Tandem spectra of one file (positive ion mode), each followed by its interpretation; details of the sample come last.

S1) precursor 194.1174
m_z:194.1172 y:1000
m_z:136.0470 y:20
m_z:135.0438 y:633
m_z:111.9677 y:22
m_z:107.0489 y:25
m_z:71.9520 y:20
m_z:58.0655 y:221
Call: Tentatively (4-carboxyphenyl)methyl-trimethylazanium, C[N+](C)(C)Cc1ccc(C(=O)O)cc1 (C11H16NO2, [M]+). tR 1.8 min.
Peak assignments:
- m/z 58.0655 C3H8N+
- m/z 135.0438 C8H7O2+ (loss of C3H9N)
- m/z 194.1172 C11H16NO2+ precursor
Candidates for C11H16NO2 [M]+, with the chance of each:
- (4-carboxyphenyl)methyl-trimethylazanium, C[N+](C)(C)Cc1ccc(C(=O)O)cc1 0.58
- (3-carboxyphenyl)methyl-trimethylazanium, C[N+](C)(C)Cc1cccc(C(=O)O)c1 0.06
- something else 0.36

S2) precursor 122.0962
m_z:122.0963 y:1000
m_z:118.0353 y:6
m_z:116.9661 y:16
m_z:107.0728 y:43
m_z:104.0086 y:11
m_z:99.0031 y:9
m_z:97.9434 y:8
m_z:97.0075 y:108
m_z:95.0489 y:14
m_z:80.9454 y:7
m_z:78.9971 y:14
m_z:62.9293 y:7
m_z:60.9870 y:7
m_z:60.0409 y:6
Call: Ion formula probably C8H12N+. tR 1.9 min.

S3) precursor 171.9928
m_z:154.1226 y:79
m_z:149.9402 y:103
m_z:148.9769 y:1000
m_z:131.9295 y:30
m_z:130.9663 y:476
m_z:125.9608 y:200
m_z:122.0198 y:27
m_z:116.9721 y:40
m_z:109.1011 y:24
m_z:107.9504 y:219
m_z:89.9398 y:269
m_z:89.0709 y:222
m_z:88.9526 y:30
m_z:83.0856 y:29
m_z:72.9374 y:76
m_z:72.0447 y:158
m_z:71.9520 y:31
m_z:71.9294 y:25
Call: Likely inorganic or metal-containing ion. tR 1.9 min.

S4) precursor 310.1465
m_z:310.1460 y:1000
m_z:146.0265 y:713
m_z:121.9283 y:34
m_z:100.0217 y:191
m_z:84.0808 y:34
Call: Ion formula probably C16H24NO3S+. A better scan would help confirm this. tR 1.9 min.
Peak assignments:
- m/z 84.0808 C5H10N+
- m/z 100.0217 C4H6NS+
- m/z 146.0265 C5H8NO2S+
- m/z 310.1460 C16H24NO3S+ precursor

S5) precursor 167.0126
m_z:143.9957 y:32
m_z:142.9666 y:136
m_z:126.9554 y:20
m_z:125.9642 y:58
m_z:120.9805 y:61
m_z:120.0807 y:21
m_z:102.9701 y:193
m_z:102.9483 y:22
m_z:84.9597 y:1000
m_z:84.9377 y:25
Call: Likely inorganic or metal-containing ion. tR 2.0 min.

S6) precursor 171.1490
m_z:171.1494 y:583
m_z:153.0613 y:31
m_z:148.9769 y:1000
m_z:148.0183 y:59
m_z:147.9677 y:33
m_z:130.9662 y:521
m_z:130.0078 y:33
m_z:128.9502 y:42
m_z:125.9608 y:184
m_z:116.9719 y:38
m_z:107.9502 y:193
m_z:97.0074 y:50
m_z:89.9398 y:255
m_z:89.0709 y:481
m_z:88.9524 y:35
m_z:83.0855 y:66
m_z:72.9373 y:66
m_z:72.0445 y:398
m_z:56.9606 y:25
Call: Ion formula probably C9H19N2O+. Some main peaks are unassigned, so the spectrum may be mixed. tR 2.1 min.

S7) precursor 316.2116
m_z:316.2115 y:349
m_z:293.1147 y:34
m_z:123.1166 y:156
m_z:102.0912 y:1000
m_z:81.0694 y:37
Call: Likely formula C16H29NO5 ([M+H]+, ion C16H30NO5+). tR 2.1 min.
Peak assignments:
- m/z 102.0912 C5H12NO+
- m/z 123.1166 C9H15+
- m/z 316.2115 C16H30NO5+ precursor
Candidates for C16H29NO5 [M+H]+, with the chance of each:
- COC(=O)CCC(=O)OCCN1C(C)(C)CC(O)CC1(C)C 0.11
- CC1(C)CC(OC(=O)CCCC(=O)O)CC(C)(C)N1CCO (in silico) 0.03
- COC(=O)CCC(=O)OC1CC(C)(C)N(CCO)C(C)(C)C1 (in silico) 0.03
- something else 0.83

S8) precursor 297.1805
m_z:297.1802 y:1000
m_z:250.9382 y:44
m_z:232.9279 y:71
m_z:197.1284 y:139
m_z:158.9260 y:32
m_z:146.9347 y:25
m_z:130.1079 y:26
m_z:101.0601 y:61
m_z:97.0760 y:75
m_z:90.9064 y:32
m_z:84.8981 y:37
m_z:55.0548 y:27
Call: Ion formula probably C15H25N2O4+. A better scan would help confirm this. tR 2.1 min.
Peak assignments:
- m/z 55.0548 C4H7+
- m/z 97.0760 C5H9N2+
- m/z 101.0601 C5H9O2+
- m/z 197.1284 C10H17N2O2+
- m/z 297.1802 C15H25N2O4+ precursor

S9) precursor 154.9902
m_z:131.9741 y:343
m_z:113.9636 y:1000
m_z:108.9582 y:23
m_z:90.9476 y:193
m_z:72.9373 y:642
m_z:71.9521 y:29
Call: Likely inorganic or metal-containing ion. tR 2.1 min.

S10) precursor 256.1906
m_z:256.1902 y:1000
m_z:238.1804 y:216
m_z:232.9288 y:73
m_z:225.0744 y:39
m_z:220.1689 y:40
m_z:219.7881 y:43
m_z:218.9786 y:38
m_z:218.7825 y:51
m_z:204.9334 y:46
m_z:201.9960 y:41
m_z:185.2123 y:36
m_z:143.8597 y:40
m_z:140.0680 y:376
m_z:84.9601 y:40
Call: Ion formula probably C14H26NO3+. A better scan would help confirm this. tR 2.1 min.

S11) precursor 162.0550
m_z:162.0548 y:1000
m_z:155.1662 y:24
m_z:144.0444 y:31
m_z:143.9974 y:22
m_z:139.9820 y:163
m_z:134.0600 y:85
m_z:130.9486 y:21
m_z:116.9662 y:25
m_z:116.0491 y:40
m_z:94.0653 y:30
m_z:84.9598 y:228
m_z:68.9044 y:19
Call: Ion formula probably C9H8NO2+. tR 2.2 min.

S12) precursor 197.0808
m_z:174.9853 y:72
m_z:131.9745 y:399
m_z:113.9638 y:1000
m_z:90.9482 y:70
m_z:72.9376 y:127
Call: Likely inorganic or metal-containing ion. tR 2.2 min.

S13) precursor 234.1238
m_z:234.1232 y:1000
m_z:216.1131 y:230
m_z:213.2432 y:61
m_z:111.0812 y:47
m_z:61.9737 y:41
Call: Likely formula C12H15N3O2 ([M+H]+, ion C12H16N3O2+). A better scan would help confirm this. tR 2.3 min.
Peak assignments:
- m/z 111.0812 C7H11O+
- m/z 216.1131 C12H14N3O+ (loss of H2O)
- m/z 234.1232 C12H16N3O2+ precursor

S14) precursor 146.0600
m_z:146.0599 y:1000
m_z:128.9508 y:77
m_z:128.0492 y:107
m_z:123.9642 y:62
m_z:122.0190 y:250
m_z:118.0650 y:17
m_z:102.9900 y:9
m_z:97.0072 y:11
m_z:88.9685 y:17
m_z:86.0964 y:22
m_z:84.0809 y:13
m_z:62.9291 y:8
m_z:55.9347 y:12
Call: The ion is C9H8NO+. tR 2.3 min.

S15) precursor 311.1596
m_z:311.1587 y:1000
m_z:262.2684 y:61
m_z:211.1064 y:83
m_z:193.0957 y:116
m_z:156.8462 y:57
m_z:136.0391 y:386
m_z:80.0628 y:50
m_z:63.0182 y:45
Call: Ion formula probably C15H23N2O5+. A better scan would help confirm this. tR 2.3 min.
Peak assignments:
- m/z 136.0391 C7H6NO2+
- m/z 311.1587 C15H23N2O5+ precursor

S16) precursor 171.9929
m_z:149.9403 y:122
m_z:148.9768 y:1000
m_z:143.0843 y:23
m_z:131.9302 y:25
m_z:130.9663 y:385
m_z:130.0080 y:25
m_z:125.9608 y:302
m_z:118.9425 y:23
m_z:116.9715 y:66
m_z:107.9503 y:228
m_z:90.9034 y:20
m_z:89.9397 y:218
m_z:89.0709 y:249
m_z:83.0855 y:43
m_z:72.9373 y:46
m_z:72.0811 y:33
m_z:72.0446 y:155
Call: Likely inorganic or metal-containing ion. tR 2.3 min.

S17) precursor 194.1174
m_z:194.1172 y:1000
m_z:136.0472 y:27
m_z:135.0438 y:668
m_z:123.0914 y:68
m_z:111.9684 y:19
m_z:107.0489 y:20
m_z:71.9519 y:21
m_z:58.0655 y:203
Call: Tentatively (4-carboxyphenyl)methyl-trimethylazanium, C[N+](C)(C)Cc1ccc(C(=O)O)cc1 (C11H16NO2, [M]+). tR 2.4 min.
Peak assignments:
- m/z 58.0655 C3H8N+
- m/z 135.0438 C8H7O2+ (loss of C3H9N)
- m/z 194.1172 C11H16NO2+ precursor
Candidates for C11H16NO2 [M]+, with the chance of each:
- (4-carboxyphenyl)methyl-trimethylazanium, C[N+](C)(C)Cc1ccc(C(=O)O)cc1 0.58
- (3-carboxyphenyl)methyl-trimethylazanium, C[N+](C)(C)Cc1cccc(C(=O)O)c1 0.06
- something else 0.36

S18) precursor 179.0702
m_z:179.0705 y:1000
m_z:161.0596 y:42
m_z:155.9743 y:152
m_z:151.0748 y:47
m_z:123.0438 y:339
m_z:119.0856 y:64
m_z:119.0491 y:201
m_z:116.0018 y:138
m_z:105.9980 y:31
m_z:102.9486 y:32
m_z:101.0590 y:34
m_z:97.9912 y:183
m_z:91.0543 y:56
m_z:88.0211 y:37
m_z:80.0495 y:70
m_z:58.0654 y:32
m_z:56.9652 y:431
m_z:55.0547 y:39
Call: Likely formula C10H10O3 ([M+H]+, ion C10H11O3+). tR 2.4 min.

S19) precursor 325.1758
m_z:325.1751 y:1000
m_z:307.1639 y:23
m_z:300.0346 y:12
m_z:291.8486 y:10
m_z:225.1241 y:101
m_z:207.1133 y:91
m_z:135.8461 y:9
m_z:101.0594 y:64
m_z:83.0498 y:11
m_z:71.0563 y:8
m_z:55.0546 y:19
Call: Ion formula probably C16H25N2O5+. A better scan would help confirm this. tR 2.4 min.
Peak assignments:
- m/z 55.0546 C4H7+
- m/z 83.0498 C5H7O+
- m/z 101.0594 C5H9O2+
- m/z 207.1133 C11H15N2O2+
- m/z 225.1241 C11H17N2O3+
- m/z 307.1639 C16H23N2O4+ (loss of H2O)
- m/z 325.1751 C16H25N2O5+ precursor

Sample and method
Species: Rattus norvegicus
Acquired on: Q Exactive
Method: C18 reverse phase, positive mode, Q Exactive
Material: cecum
Setting: site NY
Extract: 50% MeOH
Title: CMI - SEED - Cecum Metabolomics
